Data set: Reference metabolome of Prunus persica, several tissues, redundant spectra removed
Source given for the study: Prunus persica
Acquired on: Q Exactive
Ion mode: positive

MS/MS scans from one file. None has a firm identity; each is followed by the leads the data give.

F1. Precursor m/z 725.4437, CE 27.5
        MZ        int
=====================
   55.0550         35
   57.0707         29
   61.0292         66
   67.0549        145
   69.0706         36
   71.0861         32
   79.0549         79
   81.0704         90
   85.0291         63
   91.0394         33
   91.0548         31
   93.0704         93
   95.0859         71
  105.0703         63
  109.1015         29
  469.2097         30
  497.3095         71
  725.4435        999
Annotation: Fragments with one fitting formula: 109.1015 C8H13+, 105.0703 C8H9+, 95.0859 C7H11+, 93.0704 C7H9+, 91.0548 C7H7+, 91.0394 C3H7O3+, 85.0291 C4H5O2+, 81.0704 C6H9+, 79.0549 C6H7+, 71.0861 C5H11+, 69.0706 C5H9+, 67.0549 C5H7+. Often a marker: 91.0548 (benzyl or tropylium); isomers are possible. Formula candidates: C43H65O7S+ (score 0.35, explains 79%). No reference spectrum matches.

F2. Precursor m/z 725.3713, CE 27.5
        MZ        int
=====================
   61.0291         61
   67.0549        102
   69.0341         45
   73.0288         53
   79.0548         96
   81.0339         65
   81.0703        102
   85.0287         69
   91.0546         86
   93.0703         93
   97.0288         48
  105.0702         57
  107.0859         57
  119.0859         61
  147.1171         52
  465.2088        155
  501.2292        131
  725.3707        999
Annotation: Fragments with one fitting formula: 147.1171 C11H15+, 119.0859 C9H11+, 107.0859 C8H11+, 105.0702 C8H9+, 97.0288 C5H5O2+, 93.0703 C7H9+, 91.0546 C7H7+, 85.0287 C4H5O2+, 81.0703 C6H9+, 81.0339 C5H5O+, 79.0548 C6H7+, 73.0288 C3H5O2+, 69.0341 C4H5O+, 67.0549 C5H7+, 61.0291 C2H5O2+. Often a marker: 91.0546 (benzyl or tropylium); isomers are possible. Formula candidates: C41H57O9S+ (score 0.40, explains 96%). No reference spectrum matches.

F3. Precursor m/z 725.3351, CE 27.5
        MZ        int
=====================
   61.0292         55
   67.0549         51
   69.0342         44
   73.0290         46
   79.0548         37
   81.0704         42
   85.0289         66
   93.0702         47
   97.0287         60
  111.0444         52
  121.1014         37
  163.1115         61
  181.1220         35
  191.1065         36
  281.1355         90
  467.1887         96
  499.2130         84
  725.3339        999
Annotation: Fragments with one fitting formula: 121.1014 C9H13+, 111.0444 C6H7O2+, 97.0287 C5H5O2+, 93.0702 C7H9+, 85.0289 C4H5O2+, 81.0704 C6H9+, 79.0548 C6H7+, 73.0290 C3H5O2+, 69.0342 C4H5O+, 67.0549 C5H7+. Formula: undetermined. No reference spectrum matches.

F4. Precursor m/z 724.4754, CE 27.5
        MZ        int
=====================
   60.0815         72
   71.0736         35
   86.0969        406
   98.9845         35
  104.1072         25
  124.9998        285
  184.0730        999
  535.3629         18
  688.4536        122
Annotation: Precursor loses 2 H2O to 688.4536. Fragments with one fitting formula: 86.0969 C5H12N+. Formula candidates: C36H71NO11P+ (score 0.36, explains 92%). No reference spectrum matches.

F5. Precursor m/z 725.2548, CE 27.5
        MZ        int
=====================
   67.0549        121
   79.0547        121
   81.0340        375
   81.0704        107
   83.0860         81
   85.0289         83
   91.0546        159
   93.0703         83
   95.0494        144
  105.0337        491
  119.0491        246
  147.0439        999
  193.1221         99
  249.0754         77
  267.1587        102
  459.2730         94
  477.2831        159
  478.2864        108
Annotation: Fragments with one fitting formula: 95.0494 C6H7O+, 93.0703 C7H9+, 91.0546 C7H7+, 85.0289 C4H5O2+, 83.0860 C6H11+, 81.0704 C6H9+, 81.0340 C5H5O+, 79.0547 C6H7+, 67.0549 C5H7+. Often a marker: 91.0546 (benzyl or tropylium); isomers are possible. Formula candidates: C36H41N2O14+ (score 0.17, explains 88%). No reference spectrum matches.

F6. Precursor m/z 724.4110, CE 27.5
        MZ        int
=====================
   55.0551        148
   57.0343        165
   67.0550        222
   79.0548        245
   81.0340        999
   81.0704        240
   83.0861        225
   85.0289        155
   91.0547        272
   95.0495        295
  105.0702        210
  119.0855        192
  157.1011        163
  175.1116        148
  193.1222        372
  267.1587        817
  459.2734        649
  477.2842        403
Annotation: Fragments with one fitting formula: 157.1011 C12H13+, 119.0855 C9H11+, 105.0702 C8H9+, 95.0495 C6H7O+, 91.0547 C7H7+, 85.0289 C4H5O2+, 83.0861 C6H11+, 81.0704 C6H9+, 81.0340 C5H5O+, 79.0548 C6H7+. Often a marker: 91.0547 (benzyl or tropylium); isomers are possible. Formula: undetermined. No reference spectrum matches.

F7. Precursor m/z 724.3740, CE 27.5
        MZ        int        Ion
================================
   53.0394         51    C4H5+
   57.0342         28
   67.0551         27
   69.0341         80   C4H5O+
   81.0340        347   C5H5O+
   81.0703         22
   85.0288         21
   97.0287        165  C5H5O2+
   99.0444         39
  109.0286        999  C6H5O2+
  117.0546         20
  127.0388        217  C6H7O3+
  139.0388         28
  159.0649        226 C7H11O4+
  169.0491        122  C8H9O4+
  187.0603         20
  229.0701         89 C10H13O6+
  289.0913         32
Annotation: C33H58NO16+; most likely C33H54O16 as [M+NH4]+. No structure assigned.

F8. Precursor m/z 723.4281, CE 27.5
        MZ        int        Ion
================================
   57.0706         39    C4H9+
   61.0291         37  C2H5O2+
   67.0548         28    C5H7+
   69.0342         30   C4H5O+
   73.0290         40  C3H5O2+
   79.0546         43    C6H7+
   81.0705         32    C6H9+
   85.0289         48  C4H5O2+
   91.0391         30  C3H7O3+
   93.0701         47    C7H9+
  107.0857         29   C8H11+
  109.1010         30   C8H13+
  184.0736         49 C9H12O4+•
  227.1276         36 C12H19O4+
  249.1098         88 C12H18NaO4+
  467.1862        197
  497.3042         36
  723.4275        999 precursor
Annotation: C37H64NaO12+; most likely C37H64O12 as [M+Na]+. No structure assigned.

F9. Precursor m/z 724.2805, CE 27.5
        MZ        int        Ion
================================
   81.0339        143   C5H5O+
   85.0289        109  C4H5O2+
   95.0495        798   C6H7O+
  103.0544        157    C8H7+
  105.0337        951   C7H5O+
  123.0440        999  C7H7O2+
  131.0490        519   C9H7O+
  133.0282        192  C8H5O2+
  137.0595        163  C8H9O2+
  140.0466        256 C7H8O3+•
  155.0701        448 C8H11O3+
  163.0752        213 C10H11O2+
  167.0700        482 C9H11O3+
  179.0701         99 C10H11O3+
  183.0649        641 C9H11O4+
  195.0647        121 C10H11O4+
  225.0753        194 C11H13O5+
  249.0752        116 C13H13O5+
Annotation: Tentative composition C34H46NO16+.

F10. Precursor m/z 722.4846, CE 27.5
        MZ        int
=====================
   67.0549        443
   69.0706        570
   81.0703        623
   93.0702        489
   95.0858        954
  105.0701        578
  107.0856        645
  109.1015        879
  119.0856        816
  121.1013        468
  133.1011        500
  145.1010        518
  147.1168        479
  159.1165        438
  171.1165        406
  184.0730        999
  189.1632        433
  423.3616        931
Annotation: Fragments with one fitting formula: 171.1165 C13H15+, 159.1165 C12H15+, 147.1168 C11H15+, 145.1010 C11H13+, 133.1011 C10H13+, 121.1013 C9H13+, 119.0856 C9H11+, 109.1015 C8H13+, 107.0856 C8H11+, 105.0701 C8H9+, 95.0858 C7H11+, 93.0702 C7H9+, 81.0703 C6H9+, 69.0706 C5H9+, 67.0549 C5H7+. Formula: undetermined. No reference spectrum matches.

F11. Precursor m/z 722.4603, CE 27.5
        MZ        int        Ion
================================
   55.0550         41    C4H7+
   57.0707         13
   60.0816         95  C3H10N+
   67.0549         17
   69.0706         19
   71.0736         33
   81.0703         19
   83.0862         13
   86.0969        431  C5H12N+
   93.0702         14
   95.0861         17
   98.9846         36
  104.1072         43 C5H14NO+
  124.9998        291 C2H6O4P+
  184.0731        999 C5H15NO4P+
  531.4033         17
  533.3835         35
  722.4589        134 precursor
Annotation: Tentatively the lipid PC 28:2;O3 (C36H68NO11P, [M+H]+).

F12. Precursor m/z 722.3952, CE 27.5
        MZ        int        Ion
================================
   67.0549        365    C5H7+
   79.0548        325    C6H7+
   81.0340        607   C5H5O+
   81.0704        381    C6H9+
   83.0496        448   C5H7O+
   91.0546        352    C7H7+
   93.0702        409    C7H9+
  111.0442        689  C6H7O2+
  153.1273        341 C10H17O+
  163.1115        466 C11H15O+
  181.1220        459 C11H17O2+
  191.1063        336 C12H15O2+
  193.1221        384 C12H17O2+
  211.1326        389 C12H19O3+
  227.1273        297 C12H19O4+
  285.1689        412 C15H25O5+
  315.1794        419 C16H27O6+
  525.3047        999 C28H45O9+
Annotation: Tentative composition C34H60NO15+.

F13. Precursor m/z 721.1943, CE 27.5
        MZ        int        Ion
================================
   81.0339         55   C5H5O+
   81.0705         24    C6H9+
   91.0545         45    C7H7+
  109.0289         39  C6H5O2+
  119.0492        102   C8H7O+
  147.0439        504  C9H7O2+
  148.0479         26
  169.0256         46 C9H6NaO2+
  169.0497         31  C8H9O4+
  191.0315         48 C8H8NaO4+
  209.0421         33 C8H10NaO5+
  251.0524         79 C10H12NaO6+
  267.1600         25 C15H23O4+
  269.0634         36 C10H14NaO7+
  329.0838         53 C12H18NaO9+
  415.0999         65 C19H20NaO9+
  475.1201        493 C21H24NaO11+
  721.1935        999 precursor
Annotation: [M+Na]+ of C31H38O18; a weak lead is CC(=O)OCC1OC(OC2(COC(C)=O)OC(COC(C)=O)C(OC(C)=O)C2OC(=O)C=Cc2ccc(O)cc2)C(OC(C)=O)C(O)C1O or something close to it.

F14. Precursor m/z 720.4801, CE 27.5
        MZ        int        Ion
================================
   60.0815         83  C3H10N+
   71.0735         40
   86.0969        461  C5H12N+
   98.9844         39
  104.1072         32
  124.9998        318 C2H6O4P+
  184.0730        999 C5H15NO4P+
  720.4859        128 precursor
Annotation: Tentative composition C37H71NO10P+. Likely class: Glycerophospholipids.

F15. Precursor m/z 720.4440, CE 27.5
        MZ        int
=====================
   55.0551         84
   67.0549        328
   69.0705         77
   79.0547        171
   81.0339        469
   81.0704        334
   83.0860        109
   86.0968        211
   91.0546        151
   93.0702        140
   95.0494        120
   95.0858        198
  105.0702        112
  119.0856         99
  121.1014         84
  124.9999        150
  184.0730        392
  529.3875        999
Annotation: Formula candidates: C36H67NO11P+ (score 0.70, explains 94%). Assuming C36H67NO11P+: fragments: 184.0730 C5H15NO4P+, 124.9999 C2H6O4P+, 121.1014 C9H13+, 119.0856 C9H11+, 105.0702 C8H9+, 95.0858 C7H11+, 95.0494 C6H7O+, 93.0702 C7H9+, 91.0546 C7H7+, 86.0968 C5H12N+, 83.0860 C6H11+, 81.0704 C6H9+, 81.0339 C5H5O+, 79.0547 C6H7+, 69.0705 C5H9+, 67.0549 C5H7+, 55.0551 C4H7+. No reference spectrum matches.

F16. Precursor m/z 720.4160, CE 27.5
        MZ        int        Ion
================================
   67.0549        233    C5H7+
   79.0547        383    C6H7+
   81.0340        530   C5H5O+
   81.0703        236    C6H9+
   83.0860        113   C6H11+
   91.0546        333    C7H7+
   93.0702        367    C7H9+
   95.0494        224   C6H7O+
   95.0858        147   C7H11+
  105.0701        260    C8H9+
  119.0855        185   C9H11+
  129.0698        139   C10H9+
  147.1166        217  C11H15+
  171.1163        117  C13H15+
  193.1221        119 C12H17O2+
  267.1585        301 C15H23O4+
  281.1739        277
  473.2887        999
Annotation: Tentative composition C35H62NO14+.

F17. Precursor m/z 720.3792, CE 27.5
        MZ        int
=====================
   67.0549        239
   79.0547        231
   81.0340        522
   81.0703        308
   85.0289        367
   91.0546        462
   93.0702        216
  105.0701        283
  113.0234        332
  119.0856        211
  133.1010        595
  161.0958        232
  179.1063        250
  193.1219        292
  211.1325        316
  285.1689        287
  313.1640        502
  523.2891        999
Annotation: Formula candidates: C34H58NO15+ (score 0.74, explains 100%). If right, neutral C34H54O15, [M+NH4]+. Assuming C34H58NO15+: fragments: 523.2891 C28H43O9+, 313.1640 C16H25O6+, 285.1689 C15H25O5+, 211.1325 C12H19O3+, 193.1219 C12H17O2+, 179.1063 C11H15O2+, 161.0958 C11H13O+, 133.1010 C10H13+, 119.0856 C9H11+, 113.0234 C5H5O3+, 105.0701 C8H9+, 93.0702 C7H9+, 91.0546 C7H7+, 85.0289 C4H5O2+, 81.0703 C6H9+, 81.0340 C5H5O+, 79.0547 C6H7+, 67.0549 C5H7+. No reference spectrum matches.

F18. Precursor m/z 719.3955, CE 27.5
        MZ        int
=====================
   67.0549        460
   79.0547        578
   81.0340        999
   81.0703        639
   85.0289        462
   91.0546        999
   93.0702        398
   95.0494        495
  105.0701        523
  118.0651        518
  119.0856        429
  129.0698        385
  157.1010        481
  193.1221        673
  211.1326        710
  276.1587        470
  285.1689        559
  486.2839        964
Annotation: Fragments with one fitting formula: 157.1010 C12H13+, 129.0698 C10H9+, 119.0856 C9H11+, 118.0651 C8H8N+, 105.0701 C8H9+, 95.0494 C6H7O+, 93.0702 C7H9+, 91.0546 C7H7+, 85.0289 C4H5O2+, 81.0703 C6H9+, 81.0340 C5H5O+, 79.0547 C6H7+, 67.0549 C5H7+. Often a marker: 91.0546 (benzyl or tropylium); isomers are possible. Formula candidates: C34H59N2O14+ (score 0.14, explains 96%). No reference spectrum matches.

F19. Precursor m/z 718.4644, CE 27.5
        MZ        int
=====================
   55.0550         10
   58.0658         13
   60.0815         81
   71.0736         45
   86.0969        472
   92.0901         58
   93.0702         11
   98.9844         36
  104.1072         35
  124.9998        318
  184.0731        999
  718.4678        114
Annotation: Formula candidates: C37H69NO10P+ (score 0.71, explains 83%). If right, neutral C37H68NO10P, [M+H]+. Assuming C37H69NO10P+: peaks explained: 184.0731 C5H15NO4P+, 124.9998 C2H6O4P+, 86.0969 C5H12N+, 60.0815 C3H10N+. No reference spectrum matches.

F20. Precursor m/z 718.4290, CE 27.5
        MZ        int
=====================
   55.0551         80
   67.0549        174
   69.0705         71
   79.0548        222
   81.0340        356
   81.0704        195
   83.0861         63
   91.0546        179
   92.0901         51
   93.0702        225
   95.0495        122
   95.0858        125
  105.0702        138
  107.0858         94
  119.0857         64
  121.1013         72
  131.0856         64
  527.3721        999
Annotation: Formula candidates: C36H65NO11P+ (score 0.55, explains 93%). Assuming C36H65NO11P+: fragment formulas: 131.0856 C10H11+, 121.1013 C9H13+, 119.0857 C9H11+, 107.0858 C8H11+, 105.0702 C8H9+, 95.0858 C7H11+, 95.0495 C6H7O+, 93.0702 C7H9+, 91.0546 C7H7+, 83.0861 C6H11+, 81.0704 C6H9+, 81.0340 C5H5O+, 79.0548 C6H7+, 69.0705 C5H9+, 67.0549 C5H7+, 55.0551 C4H7+. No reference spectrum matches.

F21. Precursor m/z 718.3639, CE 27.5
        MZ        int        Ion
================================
   55.0551        268    C4H7+
   67.0549        243    C5H7+
   79.0548        285    C6H7+
   81.0704        390    C6H9+
   85.0290        272  C4H5O2+
   91.0547        428    C7H7+
   93.0702        426    C7H9+
  105.0702        332    C8H9+
  107.0858        216   C8H11+
  113.0235        382  C5H5O3+
  133.1011        605  C10H13+
  145.1011        221  C11H13+
  161.0959        305 C11H13O+
  163.1115        333 C11H15O+
  179.1065        358 C11H15O2+
  283.1536        840 C15H23O5+
  313.1642        880 C16H25O6+
  521.2740        999 C28H41O9+
Annotation: Tentative composition C34H56NO15+.

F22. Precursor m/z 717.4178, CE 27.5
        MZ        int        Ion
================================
   61.0291         67  C2H5O2+
   67.0549         69    C5H7+
   69.0342         46   C4H5O+
   73.0290         57  C3H5O2+
   79.0547         50    C6H7+
   81.0339         27   C5H5O+
   81.0704         54    C6H9+
   85.0289         69  C4H5O2+
   91.0394         38  C3H7O3+
   93.0702         61    C7H9+
   95.0859         45   C7H11+
   97.0286         63  C5H5O2+
  101.0234         26  C4H5O3+
  107.0857         34   C8H11+
  135.1168         33  C10H15+
  439.1928         50 C20H32NaO9+
  519.2914         81
  717.4166        999 precursor
Annotation: C38H62NaO11+; most likely C38H62O11 as [M+Na]+. No structure assigned.

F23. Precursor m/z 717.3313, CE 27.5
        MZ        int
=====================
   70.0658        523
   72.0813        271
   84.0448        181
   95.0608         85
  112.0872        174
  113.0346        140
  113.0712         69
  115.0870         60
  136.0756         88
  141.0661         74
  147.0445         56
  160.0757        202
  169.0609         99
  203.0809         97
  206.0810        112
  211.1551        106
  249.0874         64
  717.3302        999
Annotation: Fragments with one fitting formula: 169.0609 C7H9N2O3+, 141.0661 C6H9N2O2+, 136.0756 C8H10NO+, 115.0870 C5H11N2O+, 113.0712 C5H9N2O+, 113.0346 C4H5N2O2+, 112.0872 C5H10N3+, 95.0608 C5H7N2+, 84.0448 C4H6NO+, 72.0813 C4H10N+, 70.0658 C4H8N+. Often a marker: 136.0756 (tyrosine immonium), 84.0448 (glutamate or glutamine fragment), 70.0658 (proline immonium); isomers are possible. Formula: undetermined. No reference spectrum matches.

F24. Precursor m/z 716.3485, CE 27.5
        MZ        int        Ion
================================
   55.0550        472    C4H7+
   81.0340        298   C5H5O+
   81.0704        566    C6H9+
   93.0702        512    C7H9+
   95.0858        452   C7H11+
   97.1015        737   C7H13+
  105.0701        268    C8H9+
  107.0858        435   C8H11+
  109.0286        369  C6H5O2+
  109.1014        380   C8H13+
  119.0855        366   C9H11+
  121.1012        999   C9H13+
  125.0960        420  C8H13O+
  135.1167        331  C10H15+
  167.1064        276 C10H15O2+
  181.1220        385 C11H17O2+
  311.1485        294 C16H23O6+
  365.2317        280 C21H33O5+
Annotation: Tentative composition C34H54NO15+.

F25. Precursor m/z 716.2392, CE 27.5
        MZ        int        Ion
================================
   67.0185         39
   71.0498         11
   81.0340         56   C5H5O+
   85.0288         14
   91.0545         55    C7H7+
   97.0286         24
   99.0443         23
  109.0285        171  C6H5O2+
  119.0491        199   C8H7O+
  127.0388        198  C6H7O3+
  147.0438        999  C9H7O2+
  169.0491         37
  273.0750        124
  393.1169         40
Annotation: C31H42NO18+; most likely C31H38O18 as [M+NH4]+. No structure assigned.
Possible structures for C31H38O18 [M+NH4]+ (probability): CC(=O)OCC1OC(OC2(COC(C)=O)OC(COC(=O)C=Cc3ccc(O)cc3)C(OC(C)=O)C2O)C(O)C(OC(C)=O)C1OC(C)=O, p=0.05 | CC(=O)OCC1OC(OC2(COC(C)=O)OC(COC(C)=O)C(OC(C)=O)C2OC(=O)C=Cc2ccc(O)cc2)C(OC(C)=O)C(O)C1O, p=0.05 | CC(=O)OCC1OC(OC2(COC(C)=O)OC(COC(C)=O)C(O)C2OC(=O)C=Cc2ccc(O)cc2)C(OC(C)=O)C(OC(C)=O)C1O, p=0.04 | not listed, p=0.86
